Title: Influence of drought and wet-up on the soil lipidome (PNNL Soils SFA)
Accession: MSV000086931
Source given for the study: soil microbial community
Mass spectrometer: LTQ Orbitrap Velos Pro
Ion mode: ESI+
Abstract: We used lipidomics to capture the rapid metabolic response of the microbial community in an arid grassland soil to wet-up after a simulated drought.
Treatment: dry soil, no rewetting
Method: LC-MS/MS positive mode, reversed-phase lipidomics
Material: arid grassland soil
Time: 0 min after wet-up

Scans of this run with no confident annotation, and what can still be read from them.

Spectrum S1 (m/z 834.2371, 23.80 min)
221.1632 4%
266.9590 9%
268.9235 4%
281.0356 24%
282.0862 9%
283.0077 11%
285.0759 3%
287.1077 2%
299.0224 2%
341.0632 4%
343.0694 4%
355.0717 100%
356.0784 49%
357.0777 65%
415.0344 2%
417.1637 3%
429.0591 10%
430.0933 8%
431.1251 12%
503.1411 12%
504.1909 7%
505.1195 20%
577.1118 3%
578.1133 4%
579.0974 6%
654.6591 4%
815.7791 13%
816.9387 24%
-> Reads as siloxane background ion. This scan alone may not settle the call.

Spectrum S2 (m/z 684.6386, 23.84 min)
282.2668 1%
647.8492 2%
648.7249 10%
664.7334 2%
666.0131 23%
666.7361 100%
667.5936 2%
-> Reads as inorganic or metal-containing ion. This scan alone may not settle the call.

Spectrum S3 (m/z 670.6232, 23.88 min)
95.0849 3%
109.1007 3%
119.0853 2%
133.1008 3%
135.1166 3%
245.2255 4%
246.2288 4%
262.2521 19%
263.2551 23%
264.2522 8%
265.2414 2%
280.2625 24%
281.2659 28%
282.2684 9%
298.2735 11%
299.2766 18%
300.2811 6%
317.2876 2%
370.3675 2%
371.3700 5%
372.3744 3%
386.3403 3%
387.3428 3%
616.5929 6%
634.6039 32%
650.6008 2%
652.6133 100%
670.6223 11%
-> The ion is C41H82NO5+. What was isolated is the M+2 isotope of that ion.

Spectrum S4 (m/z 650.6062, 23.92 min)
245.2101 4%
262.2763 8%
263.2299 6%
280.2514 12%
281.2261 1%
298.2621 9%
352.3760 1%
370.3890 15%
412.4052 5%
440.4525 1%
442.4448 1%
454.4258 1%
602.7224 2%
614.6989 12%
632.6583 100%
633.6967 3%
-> The ion is C41H80NO4+. This scan alone may not settle the call. Some main peaks are unassigned, so the spectrum may be mixed.

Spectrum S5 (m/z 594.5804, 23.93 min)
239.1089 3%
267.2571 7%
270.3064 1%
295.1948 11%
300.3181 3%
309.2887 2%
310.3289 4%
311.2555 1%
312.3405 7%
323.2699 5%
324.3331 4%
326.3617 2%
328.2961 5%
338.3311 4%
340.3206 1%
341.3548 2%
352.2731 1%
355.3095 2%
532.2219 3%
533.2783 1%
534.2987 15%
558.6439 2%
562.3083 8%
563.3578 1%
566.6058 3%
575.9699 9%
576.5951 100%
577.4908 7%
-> Ion formula probably C38H76NO3+. This scan alone may not settle the call.

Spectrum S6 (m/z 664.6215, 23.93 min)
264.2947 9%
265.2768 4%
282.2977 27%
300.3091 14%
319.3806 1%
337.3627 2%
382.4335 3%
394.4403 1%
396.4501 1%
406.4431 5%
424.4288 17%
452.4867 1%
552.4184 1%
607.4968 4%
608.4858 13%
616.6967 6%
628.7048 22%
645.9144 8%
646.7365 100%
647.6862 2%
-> The ion is C42H82NO4+. This scan alone may not settle the call. Some main peaks are unassigned, so the spectrum may be mixed.

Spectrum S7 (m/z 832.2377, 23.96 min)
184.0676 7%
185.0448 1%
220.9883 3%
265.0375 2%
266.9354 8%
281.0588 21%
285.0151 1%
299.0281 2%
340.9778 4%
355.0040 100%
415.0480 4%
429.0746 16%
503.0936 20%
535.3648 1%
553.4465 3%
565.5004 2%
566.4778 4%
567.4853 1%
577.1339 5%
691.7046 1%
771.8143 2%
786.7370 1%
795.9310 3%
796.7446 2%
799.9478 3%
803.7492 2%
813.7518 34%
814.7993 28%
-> Reads as siloxane background ion. This scan alone may not settle the call.

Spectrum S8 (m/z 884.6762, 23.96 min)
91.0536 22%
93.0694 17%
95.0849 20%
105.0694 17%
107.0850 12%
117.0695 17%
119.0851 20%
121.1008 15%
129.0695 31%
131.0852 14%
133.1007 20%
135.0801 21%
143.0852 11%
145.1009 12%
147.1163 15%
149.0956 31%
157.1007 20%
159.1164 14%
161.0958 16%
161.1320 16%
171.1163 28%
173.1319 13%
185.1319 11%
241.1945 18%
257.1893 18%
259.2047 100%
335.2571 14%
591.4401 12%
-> Main product ions: 259.2047 C18H27O+, 171.1163 C13H15+, 149.0956 C10H13O+, 135.0801 C9H11O+, 129.0695 C10H9+, 91.0536 C7H7+. Ion C57H90NO6+, likely [M+NH4]+ of C57H86O6; structure open. Class: Glycerolipids.

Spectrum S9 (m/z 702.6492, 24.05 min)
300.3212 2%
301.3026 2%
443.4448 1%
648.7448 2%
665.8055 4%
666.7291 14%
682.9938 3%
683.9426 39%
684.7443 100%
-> The ion is C42H86NO6+. What was isolated is the M+2 isotope of that ion.

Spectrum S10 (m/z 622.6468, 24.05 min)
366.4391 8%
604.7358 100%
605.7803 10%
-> Reads as inorganic or metal-containing ion. This scan alone may not settle the call.

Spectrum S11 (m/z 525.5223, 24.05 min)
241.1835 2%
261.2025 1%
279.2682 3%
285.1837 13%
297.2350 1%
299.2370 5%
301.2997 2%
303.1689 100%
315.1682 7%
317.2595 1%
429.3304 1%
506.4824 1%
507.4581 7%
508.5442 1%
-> The ion is C34H69O3+. This scan alone may not settle the call. Some main peaks are unassigned, so the spectrum may be mixed.

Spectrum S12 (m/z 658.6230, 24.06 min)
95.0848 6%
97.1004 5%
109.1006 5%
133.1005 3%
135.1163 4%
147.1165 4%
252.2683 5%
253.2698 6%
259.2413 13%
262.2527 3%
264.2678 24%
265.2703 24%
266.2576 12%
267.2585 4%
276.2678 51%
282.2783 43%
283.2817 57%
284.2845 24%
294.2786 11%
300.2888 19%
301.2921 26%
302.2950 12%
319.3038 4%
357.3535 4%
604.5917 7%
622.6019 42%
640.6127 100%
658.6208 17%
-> Ion formula probably C40H82NO5+. What was isolated is the M+2 isotope of that ion.

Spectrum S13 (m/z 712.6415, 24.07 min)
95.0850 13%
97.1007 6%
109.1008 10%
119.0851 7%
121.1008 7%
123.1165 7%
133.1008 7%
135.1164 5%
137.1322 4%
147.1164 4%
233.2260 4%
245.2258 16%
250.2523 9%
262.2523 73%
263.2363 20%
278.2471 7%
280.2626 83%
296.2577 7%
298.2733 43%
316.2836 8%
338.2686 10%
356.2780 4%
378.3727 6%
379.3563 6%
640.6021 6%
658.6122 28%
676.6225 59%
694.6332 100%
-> Peaks explained: 694.6332 C43H84NO5+, 676.6225 C43H82NO4+, 658.6122 C43H80NO3+, 298.2733 C18H36NO2+, 280.2626 C18H34NO+, 262.2523 C18H32N+. A weak lead: Cer 43:1;O5, C43H85NO6, [M+H]+.

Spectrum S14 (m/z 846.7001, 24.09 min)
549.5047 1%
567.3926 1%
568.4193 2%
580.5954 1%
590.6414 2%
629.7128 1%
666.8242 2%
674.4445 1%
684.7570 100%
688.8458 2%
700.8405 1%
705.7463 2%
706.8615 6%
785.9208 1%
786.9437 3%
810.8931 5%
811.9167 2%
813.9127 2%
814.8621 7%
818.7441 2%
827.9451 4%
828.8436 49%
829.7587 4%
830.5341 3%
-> Ion formula probably C48H96NO10+. This scan alone may not settle the call. Some main peaks are unassigned, so the spectrum may be mixed.

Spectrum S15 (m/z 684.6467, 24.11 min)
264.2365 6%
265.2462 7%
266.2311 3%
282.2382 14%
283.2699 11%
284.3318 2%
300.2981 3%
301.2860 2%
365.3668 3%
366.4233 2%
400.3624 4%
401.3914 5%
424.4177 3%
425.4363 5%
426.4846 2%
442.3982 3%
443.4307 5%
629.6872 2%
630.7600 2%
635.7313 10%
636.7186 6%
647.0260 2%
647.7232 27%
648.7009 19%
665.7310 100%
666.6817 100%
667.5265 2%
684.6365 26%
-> Ion formula probably C42H86NO5+. Some main peaks are unassigned, so the spectrum may be mixed.
